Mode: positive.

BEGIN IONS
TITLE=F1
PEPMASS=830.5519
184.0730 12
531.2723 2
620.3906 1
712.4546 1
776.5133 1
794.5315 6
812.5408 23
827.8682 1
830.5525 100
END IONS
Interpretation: Neutral losses: H2O to 812.5408, 2 H2O to 794.5315. No confident formula. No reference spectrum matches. tR 3.0 min.

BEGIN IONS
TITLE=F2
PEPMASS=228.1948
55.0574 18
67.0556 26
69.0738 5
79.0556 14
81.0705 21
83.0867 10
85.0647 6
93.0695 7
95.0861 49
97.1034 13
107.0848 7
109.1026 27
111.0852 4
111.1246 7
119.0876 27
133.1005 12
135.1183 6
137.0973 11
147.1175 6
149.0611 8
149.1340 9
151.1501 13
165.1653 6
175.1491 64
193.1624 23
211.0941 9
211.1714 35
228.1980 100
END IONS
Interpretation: Fragments with one fitting formula: 95.0861 C7H11+, 81.0705 C6H9+. No confident formula. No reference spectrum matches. tR 3.1 min.

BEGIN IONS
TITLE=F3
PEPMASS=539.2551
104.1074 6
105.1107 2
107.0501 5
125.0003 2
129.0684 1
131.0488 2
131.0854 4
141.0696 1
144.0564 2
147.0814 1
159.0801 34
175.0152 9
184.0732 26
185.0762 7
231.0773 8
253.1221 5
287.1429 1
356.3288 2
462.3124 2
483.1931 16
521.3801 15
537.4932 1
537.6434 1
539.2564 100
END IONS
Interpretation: Neutral losses: C4H8 to 483.1931. Fragments with one fitting formula: 131.0854 C10H11+, 107.0501 C7H7O+, 104.1074 C5H14NO+. Commonly read as 104.1074 (choline), though other structures fit. No confident formula. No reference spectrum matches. tR 3.0 min.

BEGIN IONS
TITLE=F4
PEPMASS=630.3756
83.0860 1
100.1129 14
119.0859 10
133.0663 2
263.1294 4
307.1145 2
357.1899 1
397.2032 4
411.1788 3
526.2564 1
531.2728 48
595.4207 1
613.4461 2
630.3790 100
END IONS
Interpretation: Fragments with one fitting formula: 119.0859 C9H11+, 100.1129 C6H14N+. Tentative formulas, best first: C32H57NO9P+ (score 0.38, explains 80%). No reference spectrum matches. tR 2.9 min.

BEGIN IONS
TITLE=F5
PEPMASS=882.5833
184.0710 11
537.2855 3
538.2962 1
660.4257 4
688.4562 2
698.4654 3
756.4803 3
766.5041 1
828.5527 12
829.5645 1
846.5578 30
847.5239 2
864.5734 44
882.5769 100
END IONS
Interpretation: Neutral losses: H2O to 864.5734, 3 H2O to 828.5527. No confident formula. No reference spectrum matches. tR 3.0 min.

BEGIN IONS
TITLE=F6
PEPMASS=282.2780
55.0578 3
57.0719 3
69.0711 6
71.0869 2
81.0709 3 C6H9+
83.0867 4
85.1039 1
93.0696 2 C7H9+
95.0850 2 C7H11+
97.0668 2
97.1012 4 C7H13+
107.0859 2 C8H11+
109.1018 2 C8H13+
111.0806 2 C7H11O+
111.1175 2 C8H15+
114.0920 2 C6H12NO+
121.1012 2 C9H13+
128.1065 2 C7H14NO+
135.1176 5 C10H15+
149.1326 4 C11H17+
156.1376 1 C9H18NO+
163.1487 3
165.1622 2
170.1588 2
226.2178 2 C14H28NO+ (C4H8 lost)
247.2415 11 C18H31+ (H2O + NH3 lost)
265.2545 14
282.2795 100 C18H36NO+ precursor
END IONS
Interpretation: Composition C18H36NO+; not identified further. Estimated probability 0.99. tR 2.7 min.

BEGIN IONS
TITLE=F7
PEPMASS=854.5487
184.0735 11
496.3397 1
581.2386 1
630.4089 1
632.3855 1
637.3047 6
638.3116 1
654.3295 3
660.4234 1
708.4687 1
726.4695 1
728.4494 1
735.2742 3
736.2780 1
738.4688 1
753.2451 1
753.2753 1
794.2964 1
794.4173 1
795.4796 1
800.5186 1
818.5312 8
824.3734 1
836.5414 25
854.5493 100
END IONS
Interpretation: Neutral losses: H2O to 836.5414, 2 H2O to 818.5312. No confident formula. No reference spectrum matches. tR 2.7 min.

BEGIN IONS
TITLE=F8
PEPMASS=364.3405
89.0606 22
133.0866 8
151.0964 100 C6H15O4+
347.3153 35 C20H43O4+ (NH3 lost)
364.3435 22 C20H46NO4+ precursor
END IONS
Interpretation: Likely 2-[2-(2-tetradecoxyethoxy)ethoxy]ethanol, CCCCCCCCCCCCCCOCCOCCOCCO or a close isomer (C20H42O4, [M+NH4]+). Likely class: Organooxygen compounds. Estimated probability 0.72. tR 2.7 min.
Ranked candidates for C20H42O4 [M+NH4]+: 2-[2-(2-tetradecoxyethoxy)ethoxy]ethanol, CCCCCCCCCCCCCCOCCOCCOCCO, p=72%; none of these, p=28%

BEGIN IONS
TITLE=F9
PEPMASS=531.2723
119.0857 67 C9H11+
133.0646 13 C9H9O+
135.0800 2
235.1468 4 C18H19+
243.1006 3
261.1116 2
263.1268 13 C15H19O4+
279.1224 1
307.1166 6 C16H19O6+
397.2002 13 C24H29O5+
411.1789 9 C24H27O6+
531.2728 100 C33H39O6+ precursor
END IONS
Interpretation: Best ion formula, uncertain: C33H39O6+. Another ion of the same compound would help confirm this. Estimated probability 0.76. tR 2.8 min.

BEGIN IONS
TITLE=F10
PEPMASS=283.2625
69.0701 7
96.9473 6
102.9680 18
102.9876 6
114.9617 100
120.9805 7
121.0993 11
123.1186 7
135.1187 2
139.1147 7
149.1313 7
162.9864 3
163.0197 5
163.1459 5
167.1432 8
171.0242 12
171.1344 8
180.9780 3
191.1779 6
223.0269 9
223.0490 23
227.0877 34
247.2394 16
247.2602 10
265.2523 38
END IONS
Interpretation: Composition C18H35O2+; not identified further. Much of the strong signal is not assigned to this ion. tR 3.1 min.

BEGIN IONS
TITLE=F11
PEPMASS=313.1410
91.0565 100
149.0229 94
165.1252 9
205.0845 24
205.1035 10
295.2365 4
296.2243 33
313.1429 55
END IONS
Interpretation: Composition C19H21O4+; not identified further. This scan alone may not settle the call. tR 3.0 min.

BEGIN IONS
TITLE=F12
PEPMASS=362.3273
57.0723 5
71.0870 5
81.0708 3
83.0868 2
85.1022 3
95.0864 5 C7H11+
97.1021 2
109.1020 3
123.1174 2
253.2527 27 C17H33O+
271.2630 6 C17H35O2+ (C3H9NO2 lost)
327.2893 100 C20H39O3+ (H2O + NH3 lost)
345.2993 51 C20H41O4+ (NH3 lost)
362.3252 7 C20H44NO4+ precursor
END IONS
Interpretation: Probably MG 17:0, C20H40O4, as [M+NH4]+. Estimated probability 0.83. tR 3.2 min.

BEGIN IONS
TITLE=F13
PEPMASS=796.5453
125.0017 1
184.0726 13 C5H15NO4P+
410.2481 1 C29H32NO+
452.2468 1
453.3670 1
613.5034 1
664.4504 1
676.5009 1
680.5044 1
736.5320 4
737.4386 2
753.5499 1
760.5067 1
761.4761 1
778.5333 29 C44H77NO8P+ (H2O lost)
779.4552 1
779.5208 1
796.5425 100 C44H79NO9P+ precursor
END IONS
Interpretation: Likely formula C44H78NO9P ([M+H]+, ion C44H79NO9P+). Estimated probability 0.73. tR 3.2 min.

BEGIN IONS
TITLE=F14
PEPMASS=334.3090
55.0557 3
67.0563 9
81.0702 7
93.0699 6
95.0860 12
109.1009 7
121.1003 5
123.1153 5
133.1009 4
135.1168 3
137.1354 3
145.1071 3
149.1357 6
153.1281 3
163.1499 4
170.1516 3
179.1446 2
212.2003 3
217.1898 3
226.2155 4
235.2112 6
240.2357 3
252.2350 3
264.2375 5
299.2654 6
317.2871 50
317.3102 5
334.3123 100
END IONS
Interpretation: Composition C22H40NO+; not identified further. This scan alone may not settle the call. tR 3.3 min.

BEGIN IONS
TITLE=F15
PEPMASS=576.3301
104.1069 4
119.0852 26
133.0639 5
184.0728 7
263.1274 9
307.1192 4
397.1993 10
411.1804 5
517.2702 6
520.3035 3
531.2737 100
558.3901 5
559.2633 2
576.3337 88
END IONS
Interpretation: Neutral losses: C2H7N to 531.2737. Fragments with one fitting formula: 119.0852 C9H11+. Tentative formulas, best first: C35H46NO6+ (score 0.19, explains 80%). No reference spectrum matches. tR 2.8 min.

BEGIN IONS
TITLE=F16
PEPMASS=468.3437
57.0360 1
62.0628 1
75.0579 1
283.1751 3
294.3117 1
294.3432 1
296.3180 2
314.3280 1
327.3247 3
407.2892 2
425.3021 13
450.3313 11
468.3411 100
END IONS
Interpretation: Neutral losses: C2H8NO4P to 327.3247. Tentative formulas, best first: C25H46N3O5+ (score 0.11, explains 66%). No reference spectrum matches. tR 2.9 min.

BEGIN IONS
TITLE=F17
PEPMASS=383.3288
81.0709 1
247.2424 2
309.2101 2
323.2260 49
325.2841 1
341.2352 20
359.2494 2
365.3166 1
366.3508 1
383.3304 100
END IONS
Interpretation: Best ion formula, uncertain: C27H43O+. This spectrum alone may not be enough to confirm it. tR 3.3 min.

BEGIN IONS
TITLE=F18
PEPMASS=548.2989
119.0859 34 C9H11+
133.0641 6 C9H9O+
263.1285 10 C15H19O4+
307.1168 4 C16H19O6+
381.2058 2
397.2006 11 C24H29O5+
411.1804 6 C24H27O6+
531.2723 100 C33H39O6+ (NH3 lost)
548.2987 5 C33H42NO6+ precursor
END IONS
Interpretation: Likely formula C33H38O6 ([M+NH4]+, ion C33H42NO6+). Estimated probability 0.90. tR 3.1 min.

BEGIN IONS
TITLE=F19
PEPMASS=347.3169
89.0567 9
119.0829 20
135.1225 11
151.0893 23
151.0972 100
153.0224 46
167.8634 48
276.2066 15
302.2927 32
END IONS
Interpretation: Best ion formula, uncertain: C20H43O4+. This scan alone may not settle the call. tR 2.7 min.

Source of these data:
Sample origin: Rattus norvegicus
Material: plasma
Method: reversed phase LC-QTOF
Time: 52 weeks of diet
Treatment: ad libitum feeding
Feeding state: Fed
Genotype: high capacity runner
Study: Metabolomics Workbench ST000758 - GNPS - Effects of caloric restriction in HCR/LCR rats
